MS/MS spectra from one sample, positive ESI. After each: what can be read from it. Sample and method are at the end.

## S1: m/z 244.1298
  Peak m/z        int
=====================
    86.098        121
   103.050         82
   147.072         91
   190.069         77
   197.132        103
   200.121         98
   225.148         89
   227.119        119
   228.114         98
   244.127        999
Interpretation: Ion formula probably C10H18N3O4+. A better scan would help confirm this. Retention time: 154 s.

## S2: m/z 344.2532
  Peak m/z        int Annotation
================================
    86.097         23
   116.063         25
   132.103         45 C6H14NO2+
   183.148         30
   185.164        543 C10H21N2O+
   186.166         32
   187.104         18
   199.186         29
   200.145         18
   211.141         30
   213.159        999 C11H21N2O2+
   214.160        103
   226.120         21
   227.176         52 C12H23N2O2+
   229.154        103 C11H21N2O3+
   230.162         46
   231.167         91 C11H23N2O3+
   244.161         21
   245.129         18
   245.187         85 C12H25N2O3+
   254.185         17
   264.158         19
   270.142         17
   296.177         19
   299.143         17
   342.200         19
   342.237        156
   344.254        273 C17H34N3O4+ precursor
Interpretation: [M+H]+ of C17H33N3O4; a weak lead is Ile-Val-Leu, CCC(C)C(N)C(=O)NC(C(=O)NC(CC(C)C)C(=O)O)C(C)C or something close to it. Likely class: Polypeptides. Confidence 0.50. Retention time: 159 s.

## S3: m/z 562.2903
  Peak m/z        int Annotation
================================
   104.053         48 C4H10NS+
   175.107         50 C7H15N2O3+
   183.149         73 C10H19N2O+
   185.091         92 C8H13N2O3+
   185.128         43 C9H17N2O2+
   203.103         76 C8H15N2O4+
   211.142         40
   217.119         32
   229.154        999 C11H21N2O3+
   230.159        171
   231.135         19
   231.157         22
   244.135         25
   245.115         73
   251.157         21
   286.174        157
   316.132         54
   334.144         36
   360.190         90
   361.197         25
   440.246         23
   461.249         28
   544.283         22
   553.343         40
   554.334         21
   560.227         25
   560.296         64
   562.291        347 C24H44N5O8S+ precursor
Interpretation: Ion C24H44N5O8S+, likely [M+H]+ of C24H43N5O8S; structure open. Confidence 0.84. Retention time: 160 s.

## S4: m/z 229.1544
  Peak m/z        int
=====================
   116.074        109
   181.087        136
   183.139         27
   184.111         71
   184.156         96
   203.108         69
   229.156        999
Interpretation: The ion is C11H21N2O3+. A better scan would help confirm this. Retention time: 161 s.

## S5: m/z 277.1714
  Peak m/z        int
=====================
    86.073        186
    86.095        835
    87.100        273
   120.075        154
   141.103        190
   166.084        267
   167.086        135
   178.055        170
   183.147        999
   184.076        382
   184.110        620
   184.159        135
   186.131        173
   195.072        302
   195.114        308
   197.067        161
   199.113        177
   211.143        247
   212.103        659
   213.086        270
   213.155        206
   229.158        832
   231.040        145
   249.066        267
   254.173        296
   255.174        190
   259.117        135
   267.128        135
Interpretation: Mass differences fit CH2O2 + H2O to 213.155. Fragments with one fitting formula: 86.095 C5H12N+. No formula scored well. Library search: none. Retention time: 162 s.

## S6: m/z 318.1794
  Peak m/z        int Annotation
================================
   116.070         76 C5H10NO2+
   120.080        166  C8H10N+
   129.109         86
   130.062        105
   132.082        196  C9H10N+
   144.055         79  C8H6N3+
   144.080        106 C10H10N+
   145.083        133
   155.080         86 C7H11N2O2+
   159.092        870 C10H11N2+
   168.077         85 C7H10N3O2+
   170.062        174
   172.114         75 C12H14N+
   173.127        102 C8H17N2O2+
   185.125        102
   190.091         81
   195.091        102
   209.088         96
   245.126        109 C14H17N2O2+
   253.143         97
   272.186         76
   294.181         83
   296.167        110
   301.157        999 C17H21N2O3+
   302.147        160 C16H20N3O3+
   314.170        169
   315.173        111
   318.181        657 C17H24N3O3+ precursor
Interpretation: Ion C17H24N3O3+, likely [M+H]+ of C17H23N3O3; structure open. Likely class: Carboxylic acids and derivatives. Confidence 0.88. Retention time: 165 s.
Chance of each structure for C17H23N3O3 [M+H]+: tryptophylisoleucine, CCC(C)C(NC(=O)C(N)Cc1c[nH]c2ccccc12)C(=O)O 30%; CC(C)CC(NC(=O)C(N)Cc1c[nH]c2ccccc12)C(=O)O 25%; other 45%

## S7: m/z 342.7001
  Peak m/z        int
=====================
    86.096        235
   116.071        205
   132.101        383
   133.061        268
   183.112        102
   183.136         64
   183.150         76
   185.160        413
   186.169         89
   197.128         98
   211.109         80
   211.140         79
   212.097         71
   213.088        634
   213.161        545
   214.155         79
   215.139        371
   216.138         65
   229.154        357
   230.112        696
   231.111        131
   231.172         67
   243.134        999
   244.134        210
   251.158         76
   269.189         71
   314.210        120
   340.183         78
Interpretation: Fragments with one fitting formula: 116.071 C5H10NO2+, 86.096 C5H12N+. Often a marker: 86.096 (leucine or isoleucine immonium); isomers are possible. No formula scored well. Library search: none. Retention time: 166 s.

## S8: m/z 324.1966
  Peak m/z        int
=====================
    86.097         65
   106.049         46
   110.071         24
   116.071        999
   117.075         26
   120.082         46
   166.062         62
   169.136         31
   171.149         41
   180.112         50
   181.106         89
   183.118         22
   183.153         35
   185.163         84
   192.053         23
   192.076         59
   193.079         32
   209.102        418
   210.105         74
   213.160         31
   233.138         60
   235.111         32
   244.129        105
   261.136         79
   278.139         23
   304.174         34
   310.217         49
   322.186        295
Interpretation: Fragments with one fitting formula: 116.071 C5H10NO2+, 86.097 C5H12N+. No formula scored well. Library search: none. Retention time: 166 s.

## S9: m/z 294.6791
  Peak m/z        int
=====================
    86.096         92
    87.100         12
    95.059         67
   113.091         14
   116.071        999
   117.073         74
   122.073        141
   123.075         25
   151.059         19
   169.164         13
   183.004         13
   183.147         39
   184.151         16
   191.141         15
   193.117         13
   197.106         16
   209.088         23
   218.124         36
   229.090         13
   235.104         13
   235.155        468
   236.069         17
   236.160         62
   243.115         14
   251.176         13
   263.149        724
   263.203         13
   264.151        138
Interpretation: Fragments with one fitting formula: 86.096 C5H12N+. No formula scored well. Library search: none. Retention time: 167 s.

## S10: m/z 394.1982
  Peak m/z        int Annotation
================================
    86.096         25
   116.070         87 C5H10NO2+
   120.078         76
   156.096         51
   166.086        198 C9H12NO2+
   167.083         23
   180.105         23
   183.113        101 C9H15N2O2+
   201.124        999 C9H17N2O3+
   202.127        143
   215.138         29
   223.110         23
   227.095         27
   229.073         37
   229.117        968 C10H17N2O4+
   230.119        160
   231.123         30
   231.160         26
   243.132         48 C11H19N2O4+
   244.127         80 C10H18N3O4+
   245.111         23
   261.113         27
   314.139         30
   331.173         34
   356.216         27
   376.182         35
   378.200         23
   394.194        105 C19H28N3O6+ precursor
Interpretation: [M+H]+ of C19H27N3O6; a weak lead is Asp-Ile-Phe, CCC(C)C(NC(=O)C(N)CC(=O)O)C(=O)NC(Cc1ccccc1)C(=O)O or something close to it. Confidence 0.50. Retention time: 167 s.
Chance of each structure for C19H27N3O6 [M+H]+: Asp-Ile-Phe, CCC(C)C(NC(=O)C(N)CC(=O)O)C(=O)NC(Cc1ccccc1)C(=O)O 6%; Asp-Leu-Phe, CC(C)CC(NC(=O)C(N)CC(=O)O)C(=O)NC(Cc1ccccc1)C(=O)O 4%; other 90%

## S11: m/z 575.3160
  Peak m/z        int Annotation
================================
   110.071         80  C5H8N3+
   147.078         78
   169.135         64 C9H17N2O+
   178.134         61 C10H16N3+
   183.149        285 C10H19N2O+
   187.107         60
   191.116         60
   201.106         55
   211.144        475
   212.143         85
   217.120         65
   219.115        109
   223.156        212
   229.151        301 C9H22N2NaO3+
   230.116         60
   230.158        127
   244.131        999
   245.116        158
   251.148        285
   300.190        316
   326.210        167
   342.188         53
   357.214         92
   360.193         82
   461.290         69
   572.348         54
   573.312         99
   575.316        426
Interpretation: Ion C26H44N6NaO7+, likely [M+Na]+ of C26H44N6O7; structure open. This ion alone may not settle the call. Confidence 0.87. Retention time: 168 s.

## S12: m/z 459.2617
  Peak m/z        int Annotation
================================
   104.053         72
   116.071        126 C5H10NO2+
   169.137        108
   182.083         60
   183.145         77
   197.099         65
   197.129        231 C10H17N2O2+
   201.119        109
   201.145         65
   203.121         80
   217.136         59
   227.179         53  C17H23+
   228.128         97
   229.106        102
   229.153        658 C11H21N2O3+
   231.117        120  C18H15+
   233.145        105
   244.137        119
   245.118         55 C15H17O3+
   245.183         60 C12H25N2O3+
   263.139        428 C14H19N2O3+
   341.214         74
   342.194         72 C23H24N3+
   344.196        184 C19H26N3O3+
   360.195        235
   361.205         59 C22H25N4O+
   457.288         89
   459.260        999 C24H35N4O5+ precursor
Interpretation: Ion C24H35N4O5+, likely [M+H]+ of C24H34N4O5; structure open. A better scan would help confirm this. Confidence 0.71. Retention time: 168 s.

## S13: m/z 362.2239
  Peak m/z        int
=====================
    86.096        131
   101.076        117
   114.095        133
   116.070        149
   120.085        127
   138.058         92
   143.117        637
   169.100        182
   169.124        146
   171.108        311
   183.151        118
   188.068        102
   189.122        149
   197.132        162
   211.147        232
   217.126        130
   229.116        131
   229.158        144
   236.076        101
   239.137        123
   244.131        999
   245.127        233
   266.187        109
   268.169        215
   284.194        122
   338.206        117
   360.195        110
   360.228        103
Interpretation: Fragments with one fitting formula: 116.070 C5H10NO2+, 86.096 C5H12N+. No formula scored well. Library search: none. Retention time: 169 s.

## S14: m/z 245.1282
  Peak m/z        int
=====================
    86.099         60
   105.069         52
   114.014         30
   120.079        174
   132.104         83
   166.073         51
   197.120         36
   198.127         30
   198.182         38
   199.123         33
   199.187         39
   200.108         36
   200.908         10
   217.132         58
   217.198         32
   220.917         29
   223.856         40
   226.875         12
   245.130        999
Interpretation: Ion formula probably C14H17N2O2+. Retention time: 172 s.

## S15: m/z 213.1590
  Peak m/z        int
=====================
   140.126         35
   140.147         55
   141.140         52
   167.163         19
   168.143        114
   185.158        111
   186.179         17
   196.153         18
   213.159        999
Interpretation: Ion formula probably C11H21N2O2+. Retention time: 177 s.

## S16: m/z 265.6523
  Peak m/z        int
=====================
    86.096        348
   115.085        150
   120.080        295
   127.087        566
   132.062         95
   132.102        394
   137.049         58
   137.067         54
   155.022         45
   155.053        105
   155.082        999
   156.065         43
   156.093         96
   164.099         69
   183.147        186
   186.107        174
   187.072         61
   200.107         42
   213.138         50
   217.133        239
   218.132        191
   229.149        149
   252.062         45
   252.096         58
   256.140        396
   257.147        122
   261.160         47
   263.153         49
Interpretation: No formula scored well. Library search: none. Retention time: 187 s.

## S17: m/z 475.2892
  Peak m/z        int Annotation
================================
    86.096         38
   116.070         80 C5H10NO2+
   169.133         27
   173.119         25
   180.064         24
   183.151         87 C10H19N2O+
   197.127         70
   211.065         38
   211.142         47
   215.139         41
   217.132        137
   219.150         42 C13H19N2O+
   229.085         24
   229.153        999
   230.113         40
   230.158        124
   231.112         41
   231.166         48
   244.127         24
   245.131         95
   247.148         38
   248.142         26
   263.140         76 C14H19N2O3+
   310.217         46
   360.224         30
   376.222         72
   473.277        306
   475.292        634 C23H40N4NaO5+ precursor
Interpretation: Ion formula probably C23H40N4NaO5+. This ion alone may not settle the call. Confidence 0.74. Retention time: 187 s.

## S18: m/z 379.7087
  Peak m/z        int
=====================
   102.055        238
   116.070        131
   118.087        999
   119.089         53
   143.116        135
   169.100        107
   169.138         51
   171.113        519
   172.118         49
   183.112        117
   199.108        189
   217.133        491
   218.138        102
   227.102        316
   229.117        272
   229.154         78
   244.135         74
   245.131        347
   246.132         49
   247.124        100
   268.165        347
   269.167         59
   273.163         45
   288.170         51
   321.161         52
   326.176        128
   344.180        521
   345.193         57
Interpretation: Fragments with one fitting formula: 118.087 C5H12NO2+, 116.070 C5H10NO2+, 102.055 C4H8NO2+. No formula scored well. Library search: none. Retention time: 190 s.

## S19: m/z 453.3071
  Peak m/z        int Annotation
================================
    86.096         36  C5H12N+
   120.077         73 C3H10N3O2+
   154.160        124 C10H20N+
   166.087         36 C9H12NO2+
   167.085         34  C13H11+
   183.147         48 C10H19N2O+
   195.149        167 C11H19N2O+
   207.118         37  C16H15+
   211.178        277 C12H23N2O+
   212.105         67
   212.184         34
   213.126         44 C15H17O+
   215.141        534
   217.083         72 C8H13N2O5+
   217.134         44 C13H17N2O+
   223.144         43 C12H19N2O2+
   229.118         38 C10H17N2O4+
   229.153         95 C11H21N2O3+
   235.108         35 C12H15N2O3+
   239.176        341
   240.171         43 C12H22N3O2+
   244.129         34 C10H18N3O4+
   245.127         40
   263.136         35
   340.223        223
   341.230         43
   394.222         40
   453.307        999 C23H41N4O5+ precursor
Interpretation: Ion formula probably C23H41N4O5+. Confidence 0.81. Retention time: 190 s.

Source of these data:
Organism or sample type: Staphylococcus pasteuri
Acquired on: maXis
Sample: medium: Tryptic Soy Broth; extract: methanol; setting: healthy human skin isolate; material: bacterial culture supernatant extract
Study: Staphylococcus healthy skin isolates
